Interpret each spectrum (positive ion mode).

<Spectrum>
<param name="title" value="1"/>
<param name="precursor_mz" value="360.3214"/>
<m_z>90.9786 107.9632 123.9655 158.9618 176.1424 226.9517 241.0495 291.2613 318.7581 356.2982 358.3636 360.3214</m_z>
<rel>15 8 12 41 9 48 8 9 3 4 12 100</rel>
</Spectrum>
Best ion formula, uncertain: C22H43NNaO+. This ion alone may not settle the call. Much of the strong signal is not assigned to this ion. Eluted at 8.9 min.

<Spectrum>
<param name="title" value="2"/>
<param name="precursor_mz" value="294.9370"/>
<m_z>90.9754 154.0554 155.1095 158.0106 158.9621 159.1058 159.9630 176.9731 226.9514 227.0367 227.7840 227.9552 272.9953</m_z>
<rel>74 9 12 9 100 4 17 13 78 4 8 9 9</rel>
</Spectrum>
Likely salt cluster ion: C4O4F6Na3+. Confidence 0.97. Eluted at 9.2 min.

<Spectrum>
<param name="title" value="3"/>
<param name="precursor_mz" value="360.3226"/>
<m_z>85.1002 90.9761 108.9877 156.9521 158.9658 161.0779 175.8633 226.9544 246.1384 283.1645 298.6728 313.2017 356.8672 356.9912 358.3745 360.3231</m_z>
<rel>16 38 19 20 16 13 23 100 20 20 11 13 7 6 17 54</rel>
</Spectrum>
Best ion formula, uncertain: C22H43NNaO+. This ion alone may not settle the call. Much of the strong signal is not assigned to this ion. Eluted at 9.0 min.

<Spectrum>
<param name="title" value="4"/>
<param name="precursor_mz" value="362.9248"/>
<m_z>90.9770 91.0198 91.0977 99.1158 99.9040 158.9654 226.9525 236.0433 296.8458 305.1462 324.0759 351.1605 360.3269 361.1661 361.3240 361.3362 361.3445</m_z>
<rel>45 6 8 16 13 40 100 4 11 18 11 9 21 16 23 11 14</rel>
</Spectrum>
Likely inorganic or metal-containing ion. A better scan would help confirm this. Confidence 0.78. Eluted at 9.1 min.

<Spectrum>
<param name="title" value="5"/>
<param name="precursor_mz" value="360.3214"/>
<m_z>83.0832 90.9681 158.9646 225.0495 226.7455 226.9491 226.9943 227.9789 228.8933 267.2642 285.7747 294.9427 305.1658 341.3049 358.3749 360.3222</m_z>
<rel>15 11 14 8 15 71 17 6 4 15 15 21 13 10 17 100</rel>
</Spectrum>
Best ion formula, uncertain: C22H43NNaO+. This ion alone may not settle the call. Much of the strong signal is not assigned to this ion. Eluted at 9.0 min.

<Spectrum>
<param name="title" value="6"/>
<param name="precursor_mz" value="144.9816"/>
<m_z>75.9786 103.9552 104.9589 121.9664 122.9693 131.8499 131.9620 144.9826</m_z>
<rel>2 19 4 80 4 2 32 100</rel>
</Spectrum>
Likely inorganic or metal-containing ion. Confidence 0.80. Eluted at 9.0 min.

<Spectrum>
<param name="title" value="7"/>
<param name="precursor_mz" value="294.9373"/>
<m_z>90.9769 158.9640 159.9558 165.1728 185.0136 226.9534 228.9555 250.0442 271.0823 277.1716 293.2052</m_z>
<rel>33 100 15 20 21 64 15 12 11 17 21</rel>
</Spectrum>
Likely salt cluster ion: C4H4O8Na5+. A better scan would help confirm this. Confidence 0.90. Eluted at 9.0 min.

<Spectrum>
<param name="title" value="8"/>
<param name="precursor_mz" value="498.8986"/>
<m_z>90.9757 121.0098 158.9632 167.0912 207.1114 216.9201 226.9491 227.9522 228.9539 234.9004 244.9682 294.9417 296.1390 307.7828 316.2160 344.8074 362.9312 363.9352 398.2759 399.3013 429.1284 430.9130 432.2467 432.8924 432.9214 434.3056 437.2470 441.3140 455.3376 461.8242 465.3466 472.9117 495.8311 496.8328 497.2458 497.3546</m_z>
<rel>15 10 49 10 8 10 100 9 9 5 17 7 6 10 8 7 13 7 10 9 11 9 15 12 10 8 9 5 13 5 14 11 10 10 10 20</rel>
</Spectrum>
Likely inorganic or metal-containing ion. A better scan would help confirm this. Confidence 0.68. Eluted at 9.2 min.

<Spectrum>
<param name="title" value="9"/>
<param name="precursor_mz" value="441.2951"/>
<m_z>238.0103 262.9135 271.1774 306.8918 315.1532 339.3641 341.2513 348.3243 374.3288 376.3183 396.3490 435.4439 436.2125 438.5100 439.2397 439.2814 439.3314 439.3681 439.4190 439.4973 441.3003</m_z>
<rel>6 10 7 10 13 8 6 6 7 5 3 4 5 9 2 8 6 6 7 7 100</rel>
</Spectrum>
Best ion formula, uncertain: C26H42NaO4+. This ion alone may not settle the call. Eluted at 9.0 min.

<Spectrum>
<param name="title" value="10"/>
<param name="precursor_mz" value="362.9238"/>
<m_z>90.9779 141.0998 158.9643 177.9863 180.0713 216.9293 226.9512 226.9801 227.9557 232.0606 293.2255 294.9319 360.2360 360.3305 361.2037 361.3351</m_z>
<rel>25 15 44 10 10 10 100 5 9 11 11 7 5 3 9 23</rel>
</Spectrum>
Likely inorganic or metal-containing ion. Confidence 0.80. Eluted at 9.0 min.

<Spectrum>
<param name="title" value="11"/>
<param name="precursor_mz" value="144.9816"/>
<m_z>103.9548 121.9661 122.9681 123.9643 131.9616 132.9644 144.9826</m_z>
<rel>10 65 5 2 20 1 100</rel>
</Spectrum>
Likely inorganic or metal-containing ion. Confidence 0.80. Eluted at 9.1 min.

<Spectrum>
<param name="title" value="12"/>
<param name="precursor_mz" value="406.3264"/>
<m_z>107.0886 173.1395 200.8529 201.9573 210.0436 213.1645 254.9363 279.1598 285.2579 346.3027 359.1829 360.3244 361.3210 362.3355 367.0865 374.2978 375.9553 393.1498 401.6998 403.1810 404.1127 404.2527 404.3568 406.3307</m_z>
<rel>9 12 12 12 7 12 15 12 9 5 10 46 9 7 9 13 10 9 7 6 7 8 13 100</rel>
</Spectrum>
Best ion formula, uncertain: C23H45NNaO3+. This ion alone may not settle the call. Eluted at 9.0 min.

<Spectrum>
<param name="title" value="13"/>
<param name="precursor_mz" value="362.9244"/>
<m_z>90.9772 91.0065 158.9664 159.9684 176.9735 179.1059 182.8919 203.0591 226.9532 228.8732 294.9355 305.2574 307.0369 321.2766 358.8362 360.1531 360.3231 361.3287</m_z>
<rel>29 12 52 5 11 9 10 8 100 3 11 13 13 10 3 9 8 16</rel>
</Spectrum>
Likely inorganic or metal-containing ion. Confidence 0.80. Eluted at 9.0 min.

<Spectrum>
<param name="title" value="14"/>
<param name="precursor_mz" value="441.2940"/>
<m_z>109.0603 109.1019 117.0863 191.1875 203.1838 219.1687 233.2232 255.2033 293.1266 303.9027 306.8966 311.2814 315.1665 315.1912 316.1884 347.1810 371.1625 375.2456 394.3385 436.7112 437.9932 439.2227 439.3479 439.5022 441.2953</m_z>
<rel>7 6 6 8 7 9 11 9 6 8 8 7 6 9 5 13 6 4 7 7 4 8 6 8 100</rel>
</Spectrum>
Best ion formula, uncertain: C26H42NaO4+. This ion alone may not settle the call. Eluted at 9.0 min.

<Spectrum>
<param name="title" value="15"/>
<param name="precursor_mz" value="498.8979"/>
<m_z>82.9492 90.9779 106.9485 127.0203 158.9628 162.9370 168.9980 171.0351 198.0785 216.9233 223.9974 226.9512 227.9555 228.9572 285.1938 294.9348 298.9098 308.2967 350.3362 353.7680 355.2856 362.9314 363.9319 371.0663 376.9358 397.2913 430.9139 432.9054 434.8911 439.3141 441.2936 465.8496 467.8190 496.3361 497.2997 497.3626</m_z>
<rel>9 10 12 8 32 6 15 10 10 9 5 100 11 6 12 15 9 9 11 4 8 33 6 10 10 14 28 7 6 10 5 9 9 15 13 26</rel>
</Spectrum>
Likely inorganic or metal-containing ion. A better scan would help confirm this. Confidence 0.71. Eluted at 9.1 min.

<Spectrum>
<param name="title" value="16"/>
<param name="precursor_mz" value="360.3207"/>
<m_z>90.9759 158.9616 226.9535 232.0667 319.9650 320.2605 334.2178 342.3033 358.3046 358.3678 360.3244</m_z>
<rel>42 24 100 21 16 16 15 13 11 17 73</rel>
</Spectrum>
Best ion formula, uncertain: C22H43NNaO+. This ion alone may not settle the call. Much of the strong signal is not assigned to this ion. Eluted at 9.0 min.

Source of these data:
Source: Homo sapiens
MS platform: maXis
Method: maXis Impact, ESI positive
Extract: ethanol-water (1:1)
Time: 4 months after first collection (Time2)
Material: hand skin swab
Title: Trace detection 10 volunteers 4 months later Time2
